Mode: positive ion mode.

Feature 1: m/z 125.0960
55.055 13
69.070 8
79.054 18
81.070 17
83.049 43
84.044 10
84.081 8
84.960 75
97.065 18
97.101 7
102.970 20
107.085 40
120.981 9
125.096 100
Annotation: Neutral losses: H2O to 107.085, C2H4 to 97.065, C3H6 to 83.049, C2H6O to 79.054. Small ions: 107.085 C8H11+, 97.101 C7H13+, 97.065 C6H9O+, 84.081 C5H10N+, 83.049 C5H7O+, 81.070 C6H9+, 79.054 C6H7+, 69.070 C5H9+, 55.055 C4H7+. Formula: undetermined. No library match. Eluted at 3.4 min.

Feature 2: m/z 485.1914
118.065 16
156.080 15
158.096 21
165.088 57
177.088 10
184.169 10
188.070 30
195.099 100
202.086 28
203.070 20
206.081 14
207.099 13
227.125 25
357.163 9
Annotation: Tentative composition C25H29N2O8+. Eluted at 3.5 min.

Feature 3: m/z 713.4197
81.070 8 C6H9+
84.081 22 C5H10N+
102.091 7 C5H12NO+
115.039 7 C5H7O3+
123.117 26 C9H15+
159.065 19 C7H11O4+
166.159 7 C11H20N+
202.107 6 C9H16NO4+
216.123 100 C10H18NO4+
242.138 6 C12H20NO4+
285.180 7 C14H25N2O4+
298.201 29 C16H28NO4+
499.300 11 C25H43N2O8+
713.419 34 precursor
Annotation: Tentative composition C36H61N2O12+. Eluted at 3.5 min.

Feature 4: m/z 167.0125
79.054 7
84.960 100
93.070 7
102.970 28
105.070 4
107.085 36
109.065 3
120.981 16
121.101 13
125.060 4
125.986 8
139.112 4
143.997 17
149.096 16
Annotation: Probably not a sample metabolite as such: calcium adduct ion, CaC5H7N2O2+. Eluted at 3.5 min.

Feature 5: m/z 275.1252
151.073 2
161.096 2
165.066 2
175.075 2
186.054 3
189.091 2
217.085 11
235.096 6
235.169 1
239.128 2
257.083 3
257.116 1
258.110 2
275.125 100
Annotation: Composition C14H20NaO4+; not identified further. Another ion of the same compound would help confirm this. Eluted at 3.5 min.

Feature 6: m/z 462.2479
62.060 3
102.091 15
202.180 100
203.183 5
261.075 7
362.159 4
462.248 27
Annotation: Ranked ion formulas (unconfirmed): C25H36NO7+ 0.89. If C25H36NO7+: fragments: 261.075 C14H13O5+, 202.180 C11H24NO2+. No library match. Eluted at 3.5 min.

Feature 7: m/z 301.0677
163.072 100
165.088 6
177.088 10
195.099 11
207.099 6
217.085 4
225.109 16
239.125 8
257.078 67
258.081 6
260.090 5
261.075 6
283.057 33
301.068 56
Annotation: Likely formula C14H14O6 ([M+Na]+, ion C14H14NaO6+). Eluted at 3.5 min.

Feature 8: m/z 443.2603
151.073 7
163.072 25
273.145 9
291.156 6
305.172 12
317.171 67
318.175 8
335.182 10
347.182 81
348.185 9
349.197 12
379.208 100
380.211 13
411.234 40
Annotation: Neutral losses: CH4O to 411.234. Formula: undetermined. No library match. Eluted at 3.5 min.

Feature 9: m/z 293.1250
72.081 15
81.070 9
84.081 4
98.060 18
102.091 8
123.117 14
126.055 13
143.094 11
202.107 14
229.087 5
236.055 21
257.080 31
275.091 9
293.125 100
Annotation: Small ions: 126.055 C6H8NO2+, 123.117 C9H15+, 102.091 C5H12NO+, 98.060 C5H8NO+, 84.081 C5H10N+, 81.070 C6H9+, 72.081 C4H10N+. Formula: undetermined. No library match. Eluted at 3.5 min.

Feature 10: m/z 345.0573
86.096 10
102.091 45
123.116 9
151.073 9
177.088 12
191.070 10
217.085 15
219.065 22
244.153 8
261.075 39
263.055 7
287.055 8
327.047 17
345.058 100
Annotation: Neutral losses: H2O to 327.047. Small ions: 123.116 C9H15+, 102.091 C5H12NO+, 86.096 C5H12N+. Commonly read as 86.096 (leucine or isoleucine immonium), though other structures fit. Formula: undetermined. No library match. Eluted at 3.6 min.

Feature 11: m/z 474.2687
81.070 5 C6H9+
84.081 6 C5H10N+
99.044 16 C5H7O2+
102.091 6 C5H12NO+
115.039 6 C5H7O3+
123.117 11 C9H15+
159.065 73 C7H11O4+
176.092 12 C7H14NO4+
216.123 100 C10H18NO4+
217.126 6
249.107 3
474.269 68 precursor
Annotation: Tentative composition C23H40NO9+. A better scan would help confirm this. Eluted at 3.6 min.

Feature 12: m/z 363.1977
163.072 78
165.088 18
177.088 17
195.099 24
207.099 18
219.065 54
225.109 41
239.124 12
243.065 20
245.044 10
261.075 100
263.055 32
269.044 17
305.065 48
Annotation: Tentative composition C13H27N6O6+. A better scan would help confirm this. Eluted at 3.6 min.

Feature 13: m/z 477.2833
109.065 30 C7H9O+
121.065 33 C8H9O+
137.096 19 C9H13O+
165.091 21 C10H13O2+
179.106 38 C11H15O2+
183.116 41 C14H15+
225.127 26 C16H17O+
243.138 16 C16H19O2+
405.242 17 C27H33O3+ (H8O4 lost)
423.252 39 C27H35O4+ (3 H2O lost)
441.263 47 C27H37O5+ (2 H2O lost)
459.274 100 C27H39O6+ (H2O lost)
460.277 16
477.285 65 precursor
Annotation: Likely formula C27H40O7 ([M+H]+, ion C27H41O7+). Eluted at 3.6 min.

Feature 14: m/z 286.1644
113.060 43 C6H9O2+
130.065 27
151.073 6
163.073 12
181.085 25 C10H13O3+
183.101 4 C10H15O3+
197.081 7 C10H13O4+ (C4H11NO lost)
199.096 100 C10H15O4+ (C4H9NO lost)
200.100 5
213.054 9
219.065 7
241.107 53 C12H17O5+ (C2H7N lost)
245.127 5
269.082 8
Annotation: Tentative composition C14H24NO5+. Eluted at 3.6 min.

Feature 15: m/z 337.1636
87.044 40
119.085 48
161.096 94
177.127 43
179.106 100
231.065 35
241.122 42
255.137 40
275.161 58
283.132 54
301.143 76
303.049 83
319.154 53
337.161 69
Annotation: Neutral losses: H2O to 319.154, 2 H2O to 301.143, 3 H2O to 283.132. Small ions: 119.085 C9H11+, 87.044 C4H7O2+. Formula: undetermined. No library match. Eluted at 3.6 min.

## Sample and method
Organism or sample type: Alternaria
Acquired on: Q Exactive
Extract: ethyl acetate
Material: fungal culture extract
Time: 3 weeks
Method: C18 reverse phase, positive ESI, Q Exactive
Project: Chemical and Genetic Fungal Diversity
